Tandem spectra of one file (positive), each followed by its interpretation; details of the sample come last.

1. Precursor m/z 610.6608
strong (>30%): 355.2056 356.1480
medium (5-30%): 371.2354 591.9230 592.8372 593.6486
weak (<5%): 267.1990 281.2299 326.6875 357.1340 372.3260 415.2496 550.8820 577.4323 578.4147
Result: Reads as siloxane background ion. A better scan would help confirm this. Estimated probability 0.93. It comes off at 67.8 min.

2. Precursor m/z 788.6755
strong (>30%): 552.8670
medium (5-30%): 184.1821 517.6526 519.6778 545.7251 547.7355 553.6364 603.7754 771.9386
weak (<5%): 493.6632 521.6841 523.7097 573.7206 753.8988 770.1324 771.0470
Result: Best ion formula, uncertain: C49H90NO6+. A better scan would help confirm this. Some main peaks are unassigned, so the spectrum may be mixed. It comes off at 67.8 min.

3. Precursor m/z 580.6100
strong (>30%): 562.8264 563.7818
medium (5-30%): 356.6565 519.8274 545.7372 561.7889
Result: Reads as inorganic or metal-containing ion. Estimated probability 0.65. It comes off at 67.9 min.

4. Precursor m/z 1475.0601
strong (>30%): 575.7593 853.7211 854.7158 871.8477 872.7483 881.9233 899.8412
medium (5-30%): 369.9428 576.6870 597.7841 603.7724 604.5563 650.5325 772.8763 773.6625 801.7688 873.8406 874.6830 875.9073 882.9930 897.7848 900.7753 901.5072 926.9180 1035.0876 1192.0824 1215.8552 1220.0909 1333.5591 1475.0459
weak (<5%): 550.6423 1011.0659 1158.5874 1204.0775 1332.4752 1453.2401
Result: Best ion formula, uncertain: C81H154NO17P2+. Another ion of the same compound would help confirm this. Some main peaks are unassigned, so the spectrum may be mixed. It comes off at 67.9 min.

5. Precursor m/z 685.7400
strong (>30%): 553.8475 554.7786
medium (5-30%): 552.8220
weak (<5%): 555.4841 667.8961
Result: Reads as inorganic or metal-containing ion. Estimated probability 0.65. It comes off at 67.9 min.

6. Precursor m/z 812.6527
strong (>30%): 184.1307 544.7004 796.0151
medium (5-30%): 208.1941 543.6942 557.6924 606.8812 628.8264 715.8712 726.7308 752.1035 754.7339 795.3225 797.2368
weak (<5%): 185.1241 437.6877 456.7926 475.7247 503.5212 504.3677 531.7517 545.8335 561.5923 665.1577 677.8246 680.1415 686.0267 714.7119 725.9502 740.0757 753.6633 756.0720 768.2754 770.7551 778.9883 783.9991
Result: Best ion formula, uncertain: C47H91NO7P+. A better scan would help confirm this. Some main peaks are unassigned, so the spectrum may be mixed. It comes off at 67.9 min.

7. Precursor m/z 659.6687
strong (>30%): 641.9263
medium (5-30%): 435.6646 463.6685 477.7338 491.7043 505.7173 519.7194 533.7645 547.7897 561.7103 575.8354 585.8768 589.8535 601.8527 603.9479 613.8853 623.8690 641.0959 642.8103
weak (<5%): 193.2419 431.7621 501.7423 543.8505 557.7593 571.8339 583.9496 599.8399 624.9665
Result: Reads as inorganic or metal-containing ion. Estimated probability 0.65. It comes off at 68.0 min.

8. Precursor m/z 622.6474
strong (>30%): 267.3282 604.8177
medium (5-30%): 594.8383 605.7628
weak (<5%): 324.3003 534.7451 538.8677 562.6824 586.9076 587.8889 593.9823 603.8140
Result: Best ion formula, uncertain: C41H84NO2+. A better scan would help confirm this. It comes off at 68.0 min.

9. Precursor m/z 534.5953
strong (>30%): 534.5988 [C37H76N+ (precursor)]
weak (<5%): 296.3319 [C20H42N+] 297.3354
Result: Best ion formula, uncertain: C37H76N+. Estimated probability 0.89. It comes off at 68.0 min.

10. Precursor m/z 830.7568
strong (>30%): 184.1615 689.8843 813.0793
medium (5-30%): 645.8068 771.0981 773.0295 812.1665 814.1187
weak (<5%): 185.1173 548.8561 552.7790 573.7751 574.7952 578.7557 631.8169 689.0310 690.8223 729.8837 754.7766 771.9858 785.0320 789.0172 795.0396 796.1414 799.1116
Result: Best ion formula, uncertain: C53H100NO5+. A better scan would help confirm this. Some main peaks are unassigned, so the spectrum may be mixed. It comes off at 68.1 min.

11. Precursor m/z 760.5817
strong (>30%): 184.1343 [C10H18NO2+]
medium (5-30%): 184.7845 502.7418 503.7195 504.8901 742.0198 742.9904
weak (<5%): 575.7777 619.7886 669.9845 743.9069
Result: Tentatively the lipid PC 34:1 (C42H82NO8P, [M+H]+). Estimated probability 0.58. It comes off at 68.1 min.

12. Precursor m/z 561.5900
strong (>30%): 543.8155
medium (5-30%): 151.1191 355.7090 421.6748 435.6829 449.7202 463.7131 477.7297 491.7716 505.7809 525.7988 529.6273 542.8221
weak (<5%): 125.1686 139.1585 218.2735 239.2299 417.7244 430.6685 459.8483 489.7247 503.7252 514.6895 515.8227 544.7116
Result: Reads as inorganic or metal-containing ion. Estimated probability 0.65. It comes off at 68.2 min.

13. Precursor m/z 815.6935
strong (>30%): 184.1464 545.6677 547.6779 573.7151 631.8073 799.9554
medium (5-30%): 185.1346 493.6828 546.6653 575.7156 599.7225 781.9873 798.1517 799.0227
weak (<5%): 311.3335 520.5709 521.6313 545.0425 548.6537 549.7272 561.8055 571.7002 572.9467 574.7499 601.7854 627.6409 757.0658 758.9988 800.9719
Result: Best ion formula, uncertain: C47H96N2O6P+. A better scan would help confirm this. It comes off at 68.3 min.

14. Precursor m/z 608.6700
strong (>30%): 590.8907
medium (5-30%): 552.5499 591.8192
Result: Best ion formula, uncertain: C41H86NO+. A better scan would help confirm this. It comes off at 68.3 min.

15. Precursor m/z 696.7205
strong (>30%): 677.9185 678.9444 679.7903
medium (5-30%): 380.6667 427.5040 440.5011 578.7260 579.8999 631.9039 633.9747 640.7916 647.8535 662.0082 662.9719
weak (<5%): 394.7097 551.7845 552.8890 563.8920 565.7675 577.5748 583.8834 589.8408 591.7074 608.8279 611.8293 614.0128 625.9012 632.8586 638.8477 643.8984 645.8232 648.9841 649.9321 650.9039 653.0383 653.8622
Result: Reads as inorganic or metal-containing ion. Estimated probability 0.65. It comes off at 68.3 min.

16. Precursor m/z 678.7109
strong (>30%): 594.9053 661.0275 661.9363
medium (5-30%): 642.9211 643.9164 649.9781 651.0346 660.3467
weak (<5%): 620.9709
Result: Reads as inorganic or metal-containing ion. Estimated probability 0.65. It comes off at 68.3 min.

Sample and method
Source: Homo sapiens
MS platform: LTQ Orbitrap Velos
Material: primary human airway epithelial cells
Time: 0 h
Treatment: mock infection
Method: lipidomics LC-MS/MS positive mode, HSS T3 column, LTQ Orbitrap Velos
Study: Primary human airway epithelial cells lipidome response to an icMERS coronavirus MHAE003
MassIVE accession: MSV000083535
